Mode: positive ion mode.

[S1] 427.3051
{121.065 = 21% [C8H9O+]; 133.086 = 10%; 147.082 = 8%; 149.095 = 6%; 165.091 = 26% [C10H13O2+]; 166.096 = 3%; 177.113 = 6%; 200.164 = 4%; 209.117 = 13% [C12H17O3+]; 221.139 = 5%; 227.129 = 3%; 233.190 = 14% [C16H25O+ from *CCOc1ccc(C(C)(C)CC(C)(C)C)cc1]; 271.158 = 8%; 277.216 = 15% [C18H29O2+ from *CCOCCOc1ccc(C(C)(C)CC(C)(C)C)cc1]; 315.180 = 100% [C16H27O6+ from *c1ccc(OCCOCCOCCOCCOCCO)cc1]; 316.183 = 15%; 321.241 = 5% [C20H33O3+ from *CCOCCOCCOc1ccc(C(C)(C)CC(C)(C)C)cc1]; 427.304 = 22% [precursor]}
What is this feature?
[M+H]+ of C24H42O6, probably CC(C)(C)CC(C)(C)c1ccc(OCCOCCOCCOCCOCCO)cc1. Confidence 0.73. Retention time: 5.5 min.
Possible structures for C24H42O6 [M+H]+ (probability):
- CC(C)(C)CC(C)(C)c1ccc(OCCOCCOCCOCCOCCO)cc1, p=0.73
- other, p=0.27

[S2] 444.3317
{121.065 = 12% [C8H9O+]; 133.085 = 7%; 147.081 = 5% [C10H11O+]; 165.091 = 7% [C10H13O2+]; 177.111 = 4%; 209.118 = 5% [C12H17O3+]; 227.126 = 3%; 233.190 = 9% [C16H25O+ from *CCOc1ccc(C(C)(C)CC(C)(C)C)cc1]; 277.215 = 8%; 315.181 = 100% [C16H27O6+ from *c1ccc(OCCOCCOCCOCCOCCO)cc1]; 316.184 = 13%; 427.305 = 90% [C24H43O6+ (loss of NH3)]; 428.309 = 24%; 444.331 = 16% [precursor]}
Best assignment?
[M+NH4]+ of C24H42O6, probably CC(C)(C)CC(C)(C)c1ccc(OCCOCCOCCOCCOCCO)cc1. Confidence 0.75. Retention time: 5.5 min.
Possible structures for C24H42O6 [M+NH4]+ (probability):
- CC(C)(C)CC(C)(C)c1ccc(OCCOCCOCCOCCOCCO)cc1, p=0.75
- CCCCCC(C)(C)c1ccc(OCCOCCOCCOCCOCCO)cc1, p=0.05
- other, p=0.20

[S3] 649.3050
{134.096 = 6% [C9H12N+]; 143.107 = 11% [C8H15O2+]; 144.113 = 6% [C6H14N3O+]; 168.100 = 3%; 199.096 = 6% [C10H15O4+]; 256.155 = 13% [C13H22NO4+]; 257.157 = 8% [C14H25O2S+]; 284.147 = 83% [C18H22NS+]; 285.152 = 15%; 366.158 = 9%; 367.162 = 5%; 417.184 = 5% [C22H29N2O4S+]; 429.193 = 4%; 445.233 = 100%; 446.237 = 30%; 447.231 = 3%; 649.296 = 5%}
Which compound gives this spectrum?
Ion C35H45N4O6S+, likely [M+H]+ of C35H44N4O6S; structure open. Confidence 0.86. Retention time: 5.9 min.

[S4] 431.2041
{144.055 = 1%; 147.080 = 2% [C10H11O+]; 158.075 = 1%; 159.080 = 2% [C11H11O+]; 161.097 = 1% [C11H13O+]; 163.077 = 2%; 187.109 = 1% [C11H16NaO+]; 205.122 = 18% [C13H17O2+]; 206.124 = 3%; 245.118 = 2% [C15H17O3+]; 325.333 = 2%; 359.180 = 3% [C19H28NaO5+ (loss of C3H4O2)]; 363.283 = 1%; 393.354 = 2%; 411.358 = 1%; 429.191 = 2%; 429.371 = 1%; 431.204 = 100% [precursor]}
Which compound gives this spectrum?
Ion C22H32NaO7+, likely [M+Na]+ of C22H32O7; structure open. Confidence 0.85. Retention time: 6.4 min.
Possible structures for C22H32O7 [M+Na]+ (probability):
- Anaenoic acid, CCCCCc1cccc(OC)c1C(=O)OC(C(=O)OC(C)C(=O)O)C(C)CC, p=0.50
- other, p=0.50

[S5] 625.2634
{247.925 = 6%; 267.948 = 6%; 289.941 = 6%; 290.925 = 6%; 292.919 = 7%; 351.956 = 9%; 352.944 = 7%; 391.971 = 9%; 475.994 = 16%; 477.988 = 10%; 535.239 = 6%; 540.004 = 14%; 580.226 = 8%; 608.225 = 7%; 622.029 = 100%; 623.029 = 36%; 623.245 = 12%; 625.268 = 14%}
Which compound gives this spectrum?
Ion formula probably C35H37N4O7+. A better scan would help confirm this. Much of the strong signal is not assigned to this ion. Retention time: 6.1 min.

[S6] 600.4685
{131.071 = 9% [C6H11O3+]; 133.087 = 24%; 177.112 = 9% [C8H17O4+]; 178.114 = 5%; 221.138 = 10% [C10H21O5+]; 327.203 = 12% [C17H29NO5+•]; 353.207 = 8%; 371.225 = 6%; 415.254 = 100% [C18H39O10+]; 416.255 = 30%; 499.219 = 6%; 583.434 = 6%; 600.466 = 79% [precursor]}
Annotation?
[M+NH4]+ of C30H62O10; a weak lead is Polidocanol, CCCCCCCCCCCCOCCOCCOCCOCCOCCOCCOCCOCCOCCO or something close to it. A better scan would help confirm this. Confidence 0.54. Retention time: 6.3 min.
Possible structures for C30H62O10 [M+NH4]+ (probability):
- Polidocanol, CCCCCCCCCCCCOCCOCCOCCOCCOCCOCCOCCOCCOCCO, p=0.54
- other, p=0.46

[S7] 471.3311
{121.064 = 19% [C8H9O+]; 133.086 = 30%; 147.079 = 10% [C10H11O+]; 149.096 = 7% [C10H13O+]; 150.069 = 7%; 165.092 = 17% [C10H13O2+]; 177.112 = 25%; 209.116 = 14% [C12H17O3+]; 233.190 = 16% [C16H25O+]; 234.194 = 13%; 277.218 = 34% [C18H29O2+]; 278.219 = 7%; 315.179 = 9% [C16H27O6+]; 321.242 = 21% [C20H33O3+]; 359.207 = 100% [C18H31O7+]; 360.209 = 20%; 361.207 = 8%; 471.331 = 60% [precursor]}
Annotation?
Tentatively CC(C)(C)CC(C)(C)c1ccc(OCCOCCOCCOCCOCCOCCO)cc1 (C26H46O7, [M+H]+). Confidence 0.60. Retention time: 5.5 min.
Possible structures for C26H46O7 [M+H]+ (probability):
- CC(C)(C)CC(C)(C)c1ccc(OCCOCCOCCOCCOCCOCCO)cc1, p=0.60
- other, p=0.40

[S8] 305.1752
{103.056 = 6%; 105.070 = 20% [C8H9+]; 107.087 = 9%; 113.060 = 100% [C6H9O2+]; 114.063 = 6%; 117.071 = 7%; 119.086 = 9% [C9H11+]; 120.094 = 13% [C9H12+•]; 121.102 = 7% [C9H13+]; 131.084 = 9%; 145.101 = 21% [C11H13+]; 159.116 = 12% [C12H15+]; 185.081 = 16% [C9H13O4+]; 187.147 = 44% [C14H19+]; 188.152 = 7%; 197.133 = 8% [C15H17+]; 215.143 = 31% [C15H19O+ (loss of C3H6O3)]; 305.174 = 32% [precursor]}
Best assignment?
Ion formula probably C18H25O4+. Confidence 0.63. Retention time: 6.3 min.

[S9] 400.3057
{121.064 = 19% [C8H9O+]; 133.084 = 7%; 149.096 = 5% [C10H13O+]; 163.122 = 5%; 165.089 = 12%; 177.089 = 15%; 209.115 = 6%; 233.194 = 3%; 239.234 = 9%; 271.153 = 100% [C14H23O5+]; 272.157 = 17%; 277.216 = 11%; 296.293 = 12% [C19H38NO+]; 297.296 = 4%; 331.148 = 5%; 383.277 = 34% [C22H39O5+ (loss of NH3)]; 384.281 = 8%; 400.307 = 4% [precursor]}
Which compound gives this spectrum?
Ion formula probably C22H42NO5+. This ion alone may not settle the call. Confidence 0.89. Retention time: 5.6 min.

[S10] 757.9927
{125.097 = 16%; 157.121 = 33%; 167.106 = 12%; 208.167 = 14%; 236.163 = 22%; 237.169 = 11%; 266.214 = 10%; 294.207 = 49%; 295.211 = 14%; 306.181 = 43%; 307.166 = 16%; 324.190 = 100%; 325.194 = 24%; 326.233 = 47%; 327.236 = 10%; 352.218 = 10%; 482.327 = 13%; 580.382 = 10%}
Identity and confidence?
Low-mass fragments fit 125.097 C8H13O+. Retention time: 5.6 min.

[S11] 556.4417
{128.108 = 7%; 133.087 = 19% [C6H13O3+]; 177.113 = 20%; 221.147 = 5%; 340.258 = 8%; 353.217 = 4%; 371.230 = 100% [C16H35O9+]; 372.231 = 18%; 373.230 = 5%; 453.346 = 10%; 539.414 = 16% [C28H59O9+ (loss of NH3)]; 540.418 = 5%; 556.441 = 57% [precursor]}
What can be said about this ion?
Ion formula probably C28H62NO9+. The call may need more than this one scan. Confidence 0.81. Retention time: 6.3 min.
Possible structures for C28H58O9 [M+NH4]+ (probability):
- Octaethylene glycol monododecyl ether, CCCCCCCCCCCCOCCOCCOCCOCCOCCOCCOCCOCCO, p=0.47
- other, p=0.53

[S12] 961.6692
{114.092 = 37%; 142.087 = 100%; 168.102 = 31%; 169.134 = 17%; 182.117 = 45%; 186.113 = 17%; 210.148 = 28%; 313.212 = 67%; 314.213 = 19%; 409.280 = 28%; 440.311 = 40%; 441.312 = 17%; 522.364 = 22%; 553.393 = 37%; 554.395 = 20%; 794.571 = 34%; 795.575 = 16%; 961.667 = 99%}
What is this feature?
Low-mass fragments fit 142.087 C7H12NO2+, 114.092 C6H12NO+. Retention time: 6.2 min.

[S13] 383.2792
{121.065 = 12% [C8H9O+]; 133.085 = 10%; 150.071 = 4%; 157.099 = 4%; 165.092 = 19% [C10H13O2+]; 177.090 = 5% [C11H13O2+]; 177.113 = 7%; 178.092 = 4%; 209.119 = 10%; 227.124 = 5%; 233.189 = 4% [C16H25O+ from *CCOc1ccc(C(C)(C)CC(C)(C)C)cc1]; 271.153 = 100% [C14H23O5+ from *c1ccc(OCCOCCOCCOCCO)cc1]; 272.159 = 9%; 277.217 = 7% [C18H29O2+ from *CCOCCOc1ccc(C(C)(C)CC(C)(C)C)cc1]; 383.280 = 8% [precursor]}
Annotation?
[M+H]+ of C22H38O5, probably Triton X-45(n=4), CC(C)(C)CC(C)(C)c1ccc(OCCOCCOCCOCCO)cc1. Confidence 0.72. Retention time: 5.5 min.
Possible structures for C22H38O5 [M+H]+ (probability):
- Triton X-45(n=4), CC(C)(C)CC(C)(C)c1ccc(OCCOCCOCCOCCO)cc1, p=0.72
- other, p=0.28

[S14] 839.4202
{205.123 = 14% [C13H17O2+]; 206.125 = 5%; 359.183 = 5%; 431.206 = 100%; 432.208 = 32%; 433.209 = 5%}
Best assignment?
Ion formula probably C44H64NaO14+. Confidence 0.80. Retention time: 6.4 min.

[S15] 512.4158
{133.086 = 11% [C6H13O3+]; 177.113 = 10% [C8H17O4+]; 205.123 = 6% [C13H17O2+]; 221.137 = 4%; 327.201 = 100% [C14H31O8+]; 328.206 = 12%; 431.205 = 9%; 432.207 = 9%; 495.385 = 7%; 512.415 = 23% [precursor]}
What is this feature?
[M+NH4]+ of C26H54O8; a weak lead is Dodecylheptaglycol, CCCCCCCCCCCCOCCOCCOCCOCCOCCOCCOCCO or something close to it. A better scan would help confirm this. Confidence 0.65. Retention time: 6.4 min.
Possible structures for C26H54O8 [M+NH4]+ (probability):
- Dodecylheptaglycol, CCCCCCCCCCCCOCCOCCOCCOCCOCCOCCOCCO, p=0.65
- other, p=0.35

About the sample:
Organism: Cyanobacteria
Instrument: maXis
Dataset: Cyanobacteria Plate 32 33 34
